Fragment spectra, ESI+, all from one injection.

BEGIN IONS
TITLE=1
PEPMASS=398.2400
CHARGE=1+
53.0636 24
57.0694 23 C4H9+
60.0440 25 C2H6NO+
69.0693 24 C5H9+
81.0696 53 C6H9+
85.0278 100 C4H5O2+
95.0852 31 C7H11+
109.1010 23 C8H13+
120.9252 27
121.1004 24 C9H13+
133.0996 26 C10H13+
187.9492 22
END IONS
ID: Ion C21H33N3NaO3+, likely [M+Na]+ of C21H33N3O3; structure open. Another ion of the same compound would help confirm this. (p = 0.84). Observed at 12.6 min.

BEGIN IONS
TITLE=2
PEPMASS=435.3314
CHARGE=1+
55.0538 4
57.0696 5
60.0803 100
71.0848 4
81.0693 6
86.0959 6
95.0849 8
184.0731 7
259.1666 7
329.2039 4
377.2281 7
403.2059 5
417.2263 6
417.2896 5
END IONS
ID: Low-mass fragments fit 95.0849 C7H11+, 86.0959 C5H12N+, 81.0693 C6H9+, 60.0803 C3H10N+. Candidate ion formulas, none certain: C24H43N4O3+ 0.21. Observed at 12.6 min.

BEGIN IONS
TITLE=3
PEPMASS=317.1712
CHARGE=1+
55.0537 7 C4H7+
56.9644 7
67.0537 6 C5H7+
69.0692 6 C5H9+
81.0691 13 C6H9+
93.0690 6 C7H9+
95.0845 14 C7H11+
107.0846 7 C8H11+
109.1004 7 C8H13+
119.0843 10 C9H11+
121.1002 7 C9H13+
133.0998 9 C10H13+
145.0997 7 C11H13+
147.1155 6 C11H15+
159.1158 6 C12H15+
173.0947 6 C12H13O+
302.1283 7
317.1710 100 C17H26NaO4+ (precursor)
END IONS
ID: Best ion formula, uncertain: C17H26NaO4+. (p = 0.55). Observed at 12.6 min.

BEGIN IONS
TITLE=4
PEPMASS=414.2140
73.0461 29
76.0386 100 C2H6NO2+
81.0691 36 C6H9+
91.0564 32
93.0691 26 C7H9+
95.0846 35 C7H11+
107.0846 37 C8H11+
109.1003 34 C8H13+
121.1003 36 C9H13+
135.1159 34 C10H15+
147.1158 37 C11H15+
158.0802 47 C7H12NO3+
201.1626 55 C15H21+
215.1783 55 C16H23+
321.2564 53
339.2668 84
344.9752 42
414.2177 44
END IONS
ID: Ion C21H33KN3O3+, likely [M+K]+ of C21H33N3O3; structure open. Another ion of the same compound would help confirm this. (p = 0.82). Observed at 12.6 min.

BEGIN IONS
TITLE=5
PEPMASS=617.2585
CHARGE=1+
202.0831 73
285.1218 21 C16H17N2O3+
297.1224 100
299.1380 44
300.1090 18 C16H16N2O4+•
300.1427 11
301.1138 22 C13H19NO7+•
313.1165 61 C17H17N2O4+
313.1522 69 C18H21N2O3+
314.1550 15
315.1651 33 C15H25NO6+•
325.1511 31
462.2008 20
526.2153 13 C27H32N3O8+
544.2252 13
581.2371 56 C33H33N4O6+
599.2462 76 C33H35N4O7+
617.2556 27 C33H37N4O8+ (precursor)
END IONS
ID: Ion C33H37N4O8+, likely [M+H]+ of C33H36N4O8; structure open. Likely class: Tetrapyrroles and derivatives. (p = 0.94). Observed at 12.6 min.

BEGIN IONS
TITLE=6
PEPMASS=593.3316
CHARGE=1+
124.0751 10 C7H10NO+
180.1011 100 C10H14NO2+
303.1689 41 C17H23N2O3+
343.1637 9 C19H23N2O4+
344.1708 11 C19H24N2O4+•
468.2462 4 C26H34N3O5+
END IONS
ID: Likely Urobilinogen, CCC1=C(C)C(Cc2[nH]c(Cc3[nH]c(CC4NC(=O)C(C)=C4CC)c(C)c3CCC(=O)O)c(CCC(=O)O)c2C)NC1=O (C33H44N4O6, [M+H]+). Likely class: Tetrapyrroles and derivatives. (p = 0.70). Observed at 12.6 min.
Candidates for C33H44N4O6 [M+H]+, with the chance of each: Urobilinogen, CCC1=C(C)C(Cc2[nH]c(Cc3[nH]c(CC4NC(=O)C(C)=C4CC)c(C)c3CCC(=O)O)c(CCC(=O)O)c2C)NC1=O: 0.70 | CCC1=C(C)C(Cc2[nH]c(Cc3[nH]c(CC4NC(=O)C(CC)=C4C)c(C)c3CCC(=O)O)c(CCC(=O)O)c2C)NC1=O: 0.06 | other: 0.24

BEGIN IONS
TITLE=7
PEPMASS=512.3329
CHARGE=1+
60.0804 5 C3H10N+
86.0959 15 C5H12N+
104.1064 76 C5H14NO+
105.1098 19
124.9992 6 C2H6O4P+
184.0726 100 C5H15NO4P+
185.0759 27
495.3264 7
END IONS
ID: Tentatively the lipid LPC 16:0;O (C24H50NO8P, [M+H]+). (p = 0.98). Observed at 12.6 min.

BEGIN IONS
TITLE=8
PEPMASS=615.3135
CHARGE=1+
146.0574 10 C7H9NNaO+
202.0833 56
227.1171 11 C14H15N2O+
228.0889 10
241.0964 61
255.1122 26
283.1069 29 C19H16NaO+
287.1382 15 C19H20NaO+
297.1227 17 C20H18NaO+
299.1383 34 C20H20NaO+
301.1175 100 C19H18NaO2+
313.1514 90
325.1514 33 C19H21N2O3+
327.1332 26 C21H20NaO2+
329.1124 46 C20H18NaO3+
524.2035 31
537.2106 11
597.2321 17
END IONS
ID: Ion C33H44N4NaO6+, likely [M+Na]+ of C33H44N4O6; structure open. Likely class: Tetrapyrroles and derivatives. A better scan would help confirm this. (p = 0.71). Observed at 12.6 min.
Candidates for C33H44N4O6 [M+Na]+, with the chance of each: Urobilinogen, CCC1=C(C)C(Cc2[nH]c(Cc3[nH]c(CC4NC(=O)C(C)=C4CC)c(C)c3CCC(=O)O)c(CCC(=O)O)c2C)NC1=O: 0.29 | other: 0.71

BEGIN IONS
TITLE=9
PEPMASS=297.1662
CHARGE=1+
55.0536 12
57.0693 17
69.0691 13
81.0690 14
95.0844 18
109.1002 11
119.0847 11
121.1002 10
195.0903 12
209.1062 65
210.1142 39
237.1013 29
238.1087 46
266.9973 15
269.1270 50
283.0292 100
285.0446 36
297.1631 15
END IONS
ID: Low-mass fragments fit 121.1002 C9H13+, 119.0847 C9H11+, 109.1002 C8H13+, 95.0844 C7H11+, 81.0690 C6H9+, 69.0691 C5H9+, 57.0693 C4H9+, 55.0536 C4H7+. Observed at 12.6 min.

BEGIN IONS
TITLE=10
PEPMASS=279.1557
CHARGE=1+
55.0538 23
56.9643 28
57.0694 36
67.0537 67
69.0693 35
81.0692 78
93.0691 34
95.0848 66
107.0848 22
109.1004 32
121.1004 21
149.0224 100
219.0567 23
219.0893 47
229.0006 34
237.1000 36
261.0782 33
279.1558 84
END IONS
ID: Low-mass fragments fit 121.1004 C9H13+, 109.1004 C8H13+, 107.0848 C8H11+, 95.0848 C7H11+, 93.0691 C7H9+, 81.0692 C6H9+, 69.0693 C5H9+, 67.0537 C5H7+, 57.0694 C4H9+, 55.0538 C4H7+. Observed at 12.6 min.

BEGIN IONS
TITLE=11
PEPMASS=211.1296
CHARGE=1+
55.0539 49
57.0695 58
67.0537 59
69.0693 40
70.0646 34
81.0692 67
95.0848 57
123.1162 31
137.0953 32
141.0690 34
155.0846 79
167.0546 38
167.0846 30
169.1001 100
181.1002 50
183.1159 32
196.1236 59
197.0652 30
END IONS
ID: Low-mass fragments fit 137.0953 C9H13O+, 69.0693 C5H9+, 57.0695 C4H9+, 55.0539 C4H7+. Observed at 12.6 min.

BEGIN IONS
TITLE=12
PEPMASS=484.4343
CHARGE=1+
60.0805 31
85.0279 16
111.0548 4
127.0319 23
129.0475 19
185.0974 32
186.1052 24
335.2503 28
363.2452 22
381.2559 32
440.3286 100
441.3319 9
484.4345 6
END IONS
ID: Best ion formula, uncertain: C29H58NO4+. A better scan would help confirm this. Much of the strong signal is not assigned to this ion. Observed at 12.6 min.

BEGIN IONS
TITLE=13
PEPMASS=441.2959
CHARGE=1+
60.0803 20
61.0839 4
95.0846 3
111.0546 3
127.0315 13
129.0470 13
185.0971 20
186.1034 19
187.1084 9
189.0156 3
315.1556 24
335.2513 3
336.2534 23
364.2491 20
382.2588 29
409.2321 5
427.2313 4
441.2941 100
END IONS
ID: Best ion formula, uncertain: C26H42NaO4+. A better scan would help confirm this. Observed at 12.6 min.

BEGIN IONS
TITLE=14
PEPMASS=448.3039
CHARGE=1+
76.0387 43 C2H6NO2+
81.0692 15 C6H9+
119.0845 13 C9H11+
145.1004 27 C11H13+
158.0803 26 C7H12NO3+
159.1159 20 C12H15+
199.1473 22 C15H19+
209.1314 36 C16H17+
213.1627 33 C16H21+
225.1631 14 C17H21+
227.1421 34 C16H19O+
227.1785 24 C17H23+
309.2568 56
319.2410 52
337.2516 100
355.2623 33
412.2838 90
430.2949 16
END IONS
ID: [M+H-H2O]+ of C26H43NO6; best candidate, uncertain: glycocholic acid, CC(CCC(=O)NCC(=O)O)C1CCC2C3C(O)CC4CC(O)CCC4(C)C3CC(O)C12C. Likely class: Steroids and steroid derivatives. (p = 0.60). Observed at 12.6 min.
Candidates for C26H43NO6 [M+H-H2O]+, with the chance of each: glycocholic acid, CC(CCC(=O)NCC(=O)O)C1CCC2C3C(O)CC4CC(O)CCC4(C)C3CC(O)C12C: 0.60 | CC(CCC(=O)NCC(=O)O)C1CCC2C3(O)CCC4CC(O)CCC4(C)C3CC(O)C12C: 0.05 | other: 0.35

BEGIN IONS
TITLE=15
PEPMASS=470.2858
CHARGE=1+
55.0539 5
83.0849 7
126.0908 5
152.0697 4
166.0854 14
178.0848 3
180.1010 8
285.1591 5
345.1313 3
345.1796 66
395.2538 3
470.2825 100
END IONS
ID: Ion formula C26H41NNaO5+; adduct and structure open. Another ion of the same compound would help confirm this. Observed at 12.6 min.

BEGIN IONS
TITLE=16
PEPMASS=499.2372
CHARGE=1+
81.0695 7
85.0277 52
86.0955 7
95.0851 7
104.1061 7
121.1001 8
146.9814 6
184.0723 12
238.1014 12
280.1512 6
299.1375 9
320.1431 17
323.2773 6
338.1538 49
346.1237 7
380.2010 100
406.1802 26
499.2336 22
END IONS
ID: Ion formula C31H32FN2O3+; adduct and structure open. Observed at 12.6 min.

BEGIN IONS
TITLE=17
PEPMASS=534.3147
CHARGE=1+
55.0540 5 C4H7+
60.0805 18 C3H10N+
69.0695 10 C5H9+
83.0850 9 C6H11+
85.0279 100 C4H5O2+
97.1006 7 C7H13+
104.1064 8 C5H14NO+
144.1012 5 C7H14NO2+
153.9983 6
177.9984 8
184.0726 10
308.2573 10
360.2576 13
END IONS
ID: Tentatively the lipid LPC 16:0;O (C24H50NO8P, [M+Na]+). Another ion of the same compound would help confirm this. (p = 0.69). Observed at 12.6 min.

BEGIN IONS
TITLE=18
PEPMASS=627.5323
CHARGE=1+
57.0693 77 C4H9+
67.0536 44 C5H7+
69.0692 27 C5H9+
71.0848 57 C5H11+
79.0534 28 C6H7+
81.0691 55 C6H9+
83.0847 22 C6H11+
85.1003 40 C6H13+
91.0534 51 C7H7+
93.0690 31 C7H9+
95.0846 65 C7H11+
97.1003 22 C7H13+
105.0689 33 C8H9+
109.1002 27 C8H13+
119.0846 32 C9H11+
133.1002 24 C10H13+
341.3037 100
627.5341 26 C41H71O4+ (precursor)
END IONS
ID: Best ion formula, uncertain: C41H71O4+. (p = 0.51). Observed at 12.6 min.

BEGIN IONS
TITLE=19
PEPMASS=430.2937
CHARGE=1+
60.0803 42 C3H10N+
73.0462 19
76.0387 79 C2H6NO2+
91.0565 23
107.0848 28 C8H11+
158.0803 49 C7H12NO3+
159.1159 30 C12H15+
199.1472 40 C15H19+
209.1316 44 C16H17+
211.1473 24 C16H19+
213.1626 46 C16H21+
225.1629 27 C17H21+
227.1419 40 C16H19O+
227.1786 22 C17H23+
319.2408 68
337.2516 100
360.0280 21
412.2834 89
END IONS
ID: Ion formula C26H40NO4+; adduct and structure open. Likely class: Steroids and steroid derivatives. (p = 1.00). Observed at 12.6 min.

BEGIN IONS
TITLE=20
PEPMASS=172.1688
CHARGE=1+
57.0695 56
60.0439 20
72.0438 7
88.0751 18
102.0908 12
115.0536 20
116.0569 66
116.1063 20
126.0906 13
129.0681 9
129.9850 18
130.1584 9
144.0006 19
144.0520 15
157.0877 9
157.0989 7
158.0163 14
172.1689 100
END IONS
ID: Ion C10H22NO+, likely [M+H]+ of C10H21NO; structure open. Observed at 12.6 min.

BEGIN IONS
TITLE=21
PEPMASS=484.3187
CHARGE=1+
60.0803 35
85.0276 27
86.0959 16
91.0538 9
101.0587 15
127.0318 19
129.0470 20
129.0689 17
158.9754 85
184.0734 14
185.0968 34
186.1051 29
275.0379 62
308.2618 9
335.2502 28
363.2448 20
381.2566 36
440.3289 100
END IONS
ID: Low-mass fragments fit 129.0689 C10H9+, 101.0587 C5H9O2+, 91.0538 C7H7+, 86.0959 C5H12N+, 85.0276 C4H5O2+, 60.0803 C3H10N+. Observed at 12.6 min.

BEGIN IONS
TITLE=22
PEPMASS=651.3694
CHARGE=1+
57.0693 7 C4H9+
71.0848 5 C5H11+
81.0691 5 C6H9+
91.0534 5 C7H7+
95.0846 4 C7H11+
184.0722 9
264.2668 4
475.3372 100
651.3752 13
END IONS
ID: Best ion formula, uncertain: C33H56NaO11+. A better scan would help confirm this. (p = 0.76). Observed at 12.6 min.

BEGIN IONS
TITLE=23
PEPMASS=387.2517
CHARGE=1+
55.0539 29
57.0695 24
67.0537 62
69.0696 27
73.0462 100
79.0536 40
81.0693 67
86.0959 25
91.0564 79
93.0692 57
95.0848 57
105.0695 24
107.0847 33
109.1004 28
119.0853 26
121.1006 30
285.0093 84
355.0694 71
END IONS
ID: Low-mass fragments fit 121.1006 C9H13+, 109.1004 C8H13+, 107.0847 C8H11+, 105.0695 C8H9+, 95.0848 C7H11+, 93.0692 C7H9+, 86.0959 C5H12N+, 81.0693 C6H9+, 79.0536 C6H7+, 69.0696 C5H9+, 67.0537 C5H7+, 57.0695 C4H9+, 55.0539 C4H7+. Observed at 12.7 min.

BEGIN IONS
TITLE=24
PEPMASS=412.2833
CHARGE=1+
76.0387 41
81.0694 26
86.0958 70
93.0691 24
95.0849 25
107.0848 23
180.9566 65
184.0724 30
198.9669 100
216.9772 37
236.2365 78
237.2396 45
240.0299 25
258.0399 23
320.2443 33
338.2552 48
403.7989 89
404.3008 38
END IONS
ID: Low-mass fragments fit 107.0848 C8H11+, 95.0849 C7H11+, 93.0691 C7H9+, 86.0958 C5H12N+, 81.0694 C6H9+, 76.0387 C2H6NO2+. Observed at 12.7 min.

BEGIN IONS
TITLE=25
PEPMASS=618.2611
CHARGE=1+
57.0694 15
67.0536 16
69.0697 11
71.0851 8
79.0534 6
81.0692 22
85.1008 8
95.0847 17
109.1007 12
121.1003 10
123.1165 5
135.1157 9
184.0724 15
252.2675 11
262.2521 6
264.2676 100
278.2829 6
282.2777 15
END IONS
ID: Best ion formula, uncertain: C33H37N4O8+. The selected precursor is its M+1 isotope peak. Observed at 12.7 min.

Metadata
Species: Homo sapiens
MS platform: Orbitrap Fusion Lumos
Study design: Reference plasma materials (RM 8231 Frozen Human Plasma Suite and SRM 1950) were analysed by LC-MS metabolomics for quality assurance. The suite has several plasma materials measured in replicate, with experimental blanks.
This injection: material: plasma (NIST RM 8231 suite); method: C18 HSS T3, positive mode; group: suite 1 material C; extract: cold ethanol protein precipitation
Project: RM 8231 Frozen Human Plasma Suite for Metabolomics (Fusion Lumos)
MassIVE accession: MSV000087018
